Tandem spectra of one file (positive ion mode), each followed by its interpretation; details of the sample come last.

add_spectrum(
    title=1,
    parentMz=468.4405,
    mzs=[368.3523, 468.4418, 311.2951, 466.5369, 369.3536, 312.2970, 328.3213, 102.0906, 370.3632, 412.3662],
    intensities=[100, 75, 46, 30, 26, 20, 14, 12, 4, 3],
    ann=["C23H46NO2+", "precursor", "C20H39O2+", "", "", "", "C20H42NO2+", "C5H12NO+", "", ""]
)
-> Tentatively CCCCCCCCCCCCCCCCCC(=O)OCCN1C(C)(C)CC(O)CC1(C)C or a related isomer (C29H57NO3, [M+H]+). Estimated probability 0.61. Observed at 511 s.
Ranked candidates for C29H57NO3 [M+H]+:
  CCCCCCCCCCCCCCCCCC(=O)OCCN1C(C)(C)CC(O)CC1(C)C 61%
  not listed 39%

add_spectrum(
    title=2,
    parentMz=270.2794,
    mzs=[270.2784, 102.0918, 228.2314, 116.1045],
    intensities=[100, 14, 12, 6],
    ann=["precursor", "C5H12NO+", "C14H30NO+ (loss of C3H6)", ""]
)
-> Likely formula C17H35NO ([M+H]+, ion C17H36NO+). Estimated probability 0.83. Observed at 515 s.
Ranked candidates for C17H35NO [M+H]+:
  Capsi-amide, CC(=O)NCCCCCCCCCCCCC(C)C 23%
  N-(propan-2-yl)tetradecanamide, CCCCCCCCCCCCCC(=O)NC(C)C 20%
  N-propyltetradecanamide, CCCCCCCCCCCCCC(=O)NCCC 13%
  12-methyl-N-propan-2-yltridecanamide, CC(C)CCCCCCCCCCC(=O)NC(C)C 8%
  N-dodecylpentanamide, CCCCCCCCCCCCNC(=O)CCCC 3%
  not listed 33%

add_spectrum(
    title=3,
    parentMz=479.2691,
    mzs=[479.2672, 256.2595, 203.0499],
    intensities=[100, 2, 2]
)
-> Ion formula probably C28H41NaO3P+. This ion alone may not settle the call. Observed at 559 s.

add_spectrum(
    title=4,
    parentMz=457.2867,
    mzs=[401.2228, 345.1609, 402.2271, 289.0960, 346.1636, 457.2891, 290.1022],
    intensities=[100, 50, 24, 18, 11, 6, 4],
    ann=["C24H34O3P+ (loss of C4H8)", "C20H26O3P+", "", "", "", "precursor", ""]
)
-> Ion formula probably C28H42O3P+. Estimated probability 0.71. Observed at 559 s.
Ranked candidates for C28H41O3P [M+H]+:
  CC(C)(C)c1cc(C(C)(C)C)c2op(O)oc3c(C(C)(C)C)cc(C(C)(C)C)cc3c2c1 27%
  not listed 73%

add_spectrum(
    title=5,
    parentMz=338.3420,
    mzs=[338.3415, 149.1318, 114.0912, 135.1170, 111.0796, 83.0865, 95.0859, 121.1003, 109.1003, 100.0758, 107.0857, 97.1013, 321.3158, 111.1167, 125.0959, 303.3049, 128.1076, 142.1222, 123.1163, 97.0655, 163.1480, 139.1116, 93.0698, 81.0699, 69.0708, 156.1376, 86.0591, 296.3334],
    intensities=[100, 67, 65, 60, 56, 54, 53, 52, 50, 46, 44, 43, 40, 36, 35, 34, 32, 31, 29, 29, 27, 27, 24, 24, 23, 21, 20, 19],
    ann=["precursor", "C11H17+", "C6H12NO+", "C10H15+", "C7H11O+", "C6H11+", "C7H11+", "C9H13+", "C8H13+", "C5H10NO+", "C8H11+", "C7H13+", "C22H41O+ (loss of NH3)", "C8H15+", "C8H13O+", "C22H39+ (loss of H2O + NH3)", "C7H14NO+", "C8H16NO+", "C9H15+", "C6H9O+", "C12H19+", "C9H15O+", "C7H9+", "C6H9+", "C5H9+", "C9H18NO+", "C4H8NO+", ""]
)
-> Likely formula C22H43NO ([M+H]+, ion C22H44NO+). Likely class: Fatty Acyls. Estimated probability 0.94. Observed at 585 s.

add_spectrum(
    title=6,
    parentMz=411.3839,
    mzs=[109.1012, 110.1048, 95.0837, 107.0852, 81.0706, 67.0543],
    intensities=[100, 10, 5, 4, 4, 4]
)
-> Candidate ion formulas, none certain: C26H51O3+ 0.77. If C26H51O3+: peaks explained: 109.1012 C8H13+, 107.0852 C8H11+. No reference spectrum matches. Observed at 587 s.

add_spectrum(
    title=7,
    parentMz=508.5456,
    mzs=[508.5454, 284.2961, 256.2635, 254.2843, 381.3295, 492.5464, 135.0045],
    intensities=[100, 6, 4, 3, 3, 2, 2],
    ann=["precursor", "C18H38NO+", "C16H34NO+", "C17H36N+", "", "", ""]
)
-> Ion formula probably C34H70NO+. Estimated probability 0.88. Observed at 712 s.
Ranked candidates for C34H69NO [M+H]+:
  N-octadecylhexadecanamide, CCCCCCCCCCCCCCCCCCNC(=O)CCCCCCCCCCCCCCC 38%
  N-hexadecyloctadecanamide, CCCCCCCCCCCCCCCCCC(=O)NCCCCCCCCCCCCCCCC 18%
  not listed 44%

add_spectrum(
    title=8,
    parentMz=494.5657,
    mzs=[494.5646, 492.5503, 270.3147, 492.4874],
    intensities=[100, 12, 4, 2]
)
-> Composition C34H72N+; not identified further. Observed at 725 s.

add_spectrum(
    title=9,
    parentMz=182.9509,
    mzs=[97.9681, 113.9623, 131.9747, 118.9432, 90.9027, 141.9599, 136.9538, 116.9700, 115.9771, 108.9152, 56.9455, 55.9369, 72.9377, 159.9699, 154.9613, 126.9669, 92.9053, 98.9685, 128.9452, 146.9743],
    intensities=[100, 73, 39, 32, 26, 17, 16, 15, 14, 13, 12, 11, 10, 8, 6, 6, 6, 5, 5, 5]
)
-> Reads as inorganic or metal-containing ion. Estimated probability 0.80. Observed at 810 s.

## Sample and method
Source given for the study: food metagenome
Acquired on: maXis
Sample: material: hibiscus blood orange kombucha - origonic tonic; extract: ethanol extraction; method: C18 RP-UHPLC, positive mode, Bruker maXis Impact; beverage category: kombucha
Project: GFOP beverage
MassIVE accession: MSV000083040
